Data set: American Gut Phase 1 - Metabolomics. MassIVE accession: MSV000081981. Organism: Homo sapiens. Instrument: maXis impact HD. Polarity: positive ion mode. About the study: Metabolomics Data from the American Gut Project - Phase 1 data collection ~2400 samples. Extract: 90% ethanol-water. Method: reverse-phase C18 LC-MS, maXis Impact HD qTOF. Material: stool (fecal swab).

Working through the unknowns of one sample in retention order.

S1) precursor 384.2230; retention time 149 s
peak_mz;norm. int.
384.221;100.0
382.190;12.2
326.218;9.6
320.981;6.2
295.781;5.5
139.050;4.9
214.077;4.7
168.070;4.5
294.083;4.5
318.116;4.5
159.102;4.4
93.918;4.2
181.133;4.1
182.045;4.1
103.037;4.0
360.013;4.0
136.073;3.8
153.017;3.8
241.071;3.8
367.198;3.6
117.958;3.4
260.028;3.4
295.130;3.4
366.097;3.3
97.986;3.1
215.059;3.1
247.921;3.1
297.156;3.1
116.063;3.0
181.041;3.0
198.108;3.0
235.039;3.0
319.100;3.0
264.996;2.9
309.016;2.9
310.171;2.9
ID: Mass differences fit NH3 to 367.198. Low-mass fragments fit 159.102 C8H15O3+. No formula scored well. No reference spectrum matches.

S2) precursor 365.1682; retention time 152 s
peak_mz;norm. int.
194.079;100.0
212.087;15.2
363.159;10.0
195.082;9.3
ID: Tentative composition C21H22N3O3+. The selected precursor is its M+1 isotope peak.

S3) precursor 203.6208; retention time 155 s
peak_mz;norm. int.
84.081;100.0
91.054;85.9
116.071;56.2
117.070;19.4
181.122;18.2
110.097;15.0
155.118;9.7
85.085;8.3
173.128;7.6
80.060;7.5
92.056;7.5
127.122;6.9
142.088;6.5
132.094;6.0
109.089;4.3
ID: No formula scored well. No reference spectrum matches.

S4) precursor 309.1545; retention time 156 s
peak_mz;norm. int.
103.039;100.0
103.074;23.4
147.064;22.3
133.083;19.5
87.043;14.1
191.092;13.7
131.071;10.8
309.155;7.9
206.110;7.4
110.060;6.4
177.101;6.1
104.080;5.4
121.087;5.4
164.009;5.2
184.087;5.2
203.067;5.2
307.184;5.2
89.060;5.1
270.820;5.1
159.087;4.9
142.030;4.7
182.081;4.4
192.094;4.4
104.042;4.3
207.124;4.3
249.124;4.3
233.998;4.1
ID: Tentative composition C13H25O8+. This scan alone may not settle the call. Estimated probability 0.71.
Peaks: 87.043 C4H7O2+ | 89.060 C4H9O2+ | 103.039 C4H7O3+ | 147.064 C6H11O4+ | 191.092 C8H15O5+ | 309.155 precursor

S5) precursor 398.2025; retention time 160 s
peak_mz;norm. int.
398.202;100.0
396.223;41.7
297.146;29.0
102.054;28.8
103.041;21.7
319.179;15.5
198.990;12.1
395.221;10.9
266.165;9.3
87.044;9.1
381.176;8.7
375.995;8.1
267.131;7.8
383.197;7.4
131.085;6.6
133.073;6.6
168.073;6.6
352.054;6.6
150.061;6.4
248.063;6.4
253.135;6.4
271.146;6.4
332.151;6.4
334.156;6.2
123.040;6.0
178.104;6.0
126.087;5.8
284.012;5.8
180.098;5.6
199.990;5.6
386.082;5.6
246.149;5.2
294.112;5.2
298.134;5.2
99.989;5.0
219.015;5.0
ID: Mass differences fit NH3 to 381.176. Low-mass fragments fit 131.085 C10H11+, 102.054 C4H8NO2+, 87.044 C4H7O2+. No formula scored well. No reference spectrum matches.

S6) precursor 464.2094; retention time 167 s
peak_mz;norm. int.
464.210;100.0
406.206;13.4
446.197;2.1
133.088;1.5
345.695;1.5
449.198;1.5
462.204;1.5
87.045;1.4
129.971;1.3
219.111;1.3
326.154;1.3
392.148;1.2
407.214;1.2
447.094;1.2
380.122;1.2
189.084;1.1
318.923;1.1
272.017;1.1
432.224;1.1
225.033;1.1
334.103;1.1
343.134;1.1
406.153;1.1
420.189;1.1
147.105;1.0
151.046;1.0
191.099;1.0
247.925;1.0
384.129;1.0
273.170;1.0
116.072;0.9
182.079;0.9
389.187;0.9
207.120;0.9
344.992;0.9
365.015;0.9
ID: Mass differences fit H2O to 446.197. Formula candidates: C24H34NO6S+, score 0.19. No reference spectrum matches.

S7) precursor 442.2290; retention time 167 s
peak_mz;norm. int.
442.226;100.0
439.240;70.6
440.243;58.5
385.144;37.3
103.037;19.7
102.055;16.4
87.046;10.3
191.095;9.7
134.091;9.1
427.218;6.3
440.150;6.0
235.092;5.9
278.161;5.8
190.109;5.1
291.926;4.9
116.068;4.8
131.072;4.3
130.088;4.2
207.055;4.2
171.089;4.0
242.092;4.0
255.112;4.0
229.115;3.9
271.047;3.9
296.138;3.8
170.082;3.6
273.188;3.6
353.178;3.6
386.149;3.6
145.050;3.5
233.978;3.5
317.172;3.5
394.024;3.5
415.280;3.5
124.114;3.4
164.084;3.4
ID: Low-mass fragments fit 170.082 C8H12NO3+, 102.055 C4H8NO2+. No formula scored well. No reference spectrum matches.

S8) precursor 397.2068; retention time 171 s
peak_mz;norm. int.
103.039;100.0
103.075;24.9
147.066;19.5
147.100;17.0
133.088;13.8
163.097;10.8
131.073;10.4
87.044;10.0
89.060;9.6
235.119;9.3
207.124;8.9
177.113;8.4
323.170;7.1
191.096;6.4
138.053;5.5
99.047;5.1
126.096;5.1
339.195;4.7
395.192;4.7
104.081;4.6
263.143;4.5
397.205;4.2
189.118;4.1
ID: Tentative composition C17H33O10+. This scan alone may not settle the call. Estimated probability 0.59.
Peaks: 87.044 C4H7O2+ | 89.060 C4H9O2+ | 103.039 C4H7O3+ | 103.075 C5H11O2+ | 147.066 C6H11O4+ | 163.097 C7H15O4+ | 177.113 C8H17O4+ | 323.170 C14H27O8+ loss of C3H6O2 | 397.205 precursor

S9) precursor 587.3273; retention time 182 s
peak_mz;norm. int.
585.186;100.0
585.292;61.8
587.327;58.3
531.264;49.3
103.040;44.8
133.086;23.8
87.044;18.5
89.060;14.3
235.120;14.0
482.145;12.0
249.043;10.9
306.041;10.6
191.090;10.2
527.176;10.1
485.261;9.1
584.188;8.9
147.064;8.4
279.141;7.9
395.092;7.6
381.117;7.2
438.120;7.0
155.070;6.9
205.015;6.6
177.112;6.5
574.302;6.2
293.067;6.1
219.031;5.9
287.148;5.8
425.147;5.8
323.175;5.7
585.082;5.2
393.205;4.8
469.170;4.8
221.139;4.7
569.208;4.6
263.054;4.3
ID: Tentative composition C26H51O14+.

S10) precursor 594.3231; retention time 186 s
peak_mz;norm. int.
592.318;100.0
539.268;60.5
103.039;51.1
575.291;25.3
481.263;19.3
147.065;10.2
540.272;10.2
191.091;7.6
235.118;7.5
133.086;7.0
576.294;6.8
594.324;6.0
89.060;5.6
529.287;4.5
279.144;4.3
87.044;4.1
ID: Low-mass fragments fit 103.039 C4H7O3+, 89.060 C4H9O2+. No formula scored well. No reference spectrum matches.

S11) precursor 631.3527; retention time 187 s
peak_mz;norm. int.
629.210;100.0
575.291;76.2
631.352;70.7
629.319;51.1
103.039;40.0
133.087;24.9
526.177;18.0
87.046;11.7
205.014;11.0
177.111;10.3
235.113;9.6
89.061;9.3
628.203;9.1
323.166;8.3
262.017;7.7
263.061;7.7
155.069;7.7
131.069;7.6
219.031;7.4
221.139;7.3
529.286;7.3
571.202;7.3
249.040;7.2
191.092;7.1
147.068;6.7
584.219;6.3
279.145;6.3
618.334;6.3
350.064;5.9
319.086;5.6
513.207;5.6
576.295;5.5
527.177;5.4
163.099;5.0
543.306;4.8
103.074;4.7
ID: Tentative composition C28H55O15+.

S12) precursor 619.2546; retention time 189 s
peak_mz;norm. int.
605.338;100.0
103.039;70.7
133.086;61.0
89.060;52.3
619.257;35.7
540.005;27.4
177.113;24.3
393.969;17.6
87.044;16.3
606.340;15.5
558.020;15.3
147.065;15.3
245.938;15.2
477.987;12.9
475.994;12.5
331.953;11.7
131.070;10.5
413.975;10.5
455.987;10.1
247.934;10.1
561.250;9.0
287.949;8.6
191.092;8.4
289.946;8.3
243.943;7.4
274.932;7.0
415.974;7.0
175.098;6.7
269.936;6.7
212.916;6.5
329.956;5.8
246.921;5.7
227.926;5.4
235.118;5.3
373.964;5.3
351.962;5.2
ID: Low-mass fragments fit 131.070 C6H11O3+, 103.039 C4H7O3+, 89.060 C4H9O2+, 87.044 C4H7O2+. Commonly read as 89.060 (polyethylene glycol unit), though other structures fit. No formula scored well. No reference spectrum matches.

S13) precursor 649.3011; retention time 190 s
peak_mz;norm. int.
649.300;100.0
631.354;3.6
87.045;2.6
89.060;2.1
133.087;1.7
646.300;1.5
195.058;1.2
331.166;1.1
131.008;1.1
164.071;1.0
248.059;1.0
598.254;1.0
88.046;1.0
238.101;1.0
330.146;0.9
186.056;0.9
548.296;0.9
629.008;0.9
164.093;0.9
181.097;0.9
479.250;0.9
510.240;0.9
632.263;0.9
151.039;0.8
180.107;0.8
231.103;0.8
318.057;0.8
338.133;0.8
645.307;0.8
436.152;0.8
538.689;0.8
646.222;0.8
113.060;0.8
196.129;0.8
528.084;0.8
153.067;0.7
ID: Low-mass fragments fit 113.060 C6H9O2+, 89.060 C4H9O2+, 87.045 C4H7O2+. Commonly read as 89.060 (polyethylene glycol unit), though other structures fit. No formula scored well. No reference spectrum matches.

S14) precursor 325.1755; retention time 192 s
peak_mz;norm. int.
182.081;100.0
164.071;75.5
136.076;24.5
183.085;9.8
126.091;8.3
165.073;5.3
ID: Tentative composition C16H25N2O5+. Another ion of the same compound would help confirm this. Estimated probability 0.79.
Peaks: 126.091 C7H12NO+ | 136.076 C8H10NO+ | 164.071 C9H10NO2+ | 182.081 C9H12NO3+

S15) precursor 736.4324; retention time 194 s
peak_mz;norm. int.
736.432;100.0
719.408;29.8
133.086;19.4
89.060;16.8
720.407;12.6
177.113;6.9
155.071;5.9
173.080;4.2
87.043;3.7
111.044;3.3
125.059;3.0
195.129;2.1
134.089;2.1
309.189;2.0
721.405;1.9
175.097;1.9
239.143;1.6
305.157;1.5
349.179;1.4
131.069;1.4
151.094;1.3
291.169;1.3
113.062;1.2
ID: Tentative composition C32H66NO17+. Estimated probability 0.56.
Peaks: 87.043 C4H7O2+ | 89.060 C4H9O2+ | 111.044 C6H7O2+ | 125.059 C7H9O2+ | 155.071 C8H11O3+ | 173.080 C8H13O4+ | 175.097 C8H15O4+ | 239.143 C17H19O+ | 309.189 C14H29O7+ | 349.179 C23H25O3+ | 719.408 C32H63O17+ loss of NH3 | 736.432 precursor

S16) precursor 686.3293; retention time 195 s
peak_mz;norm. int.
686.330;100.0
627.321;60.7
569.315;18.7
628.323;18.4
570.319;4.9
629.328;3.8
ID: Formula candidates: C33H53NO12P+, score 0.15. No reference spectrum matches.
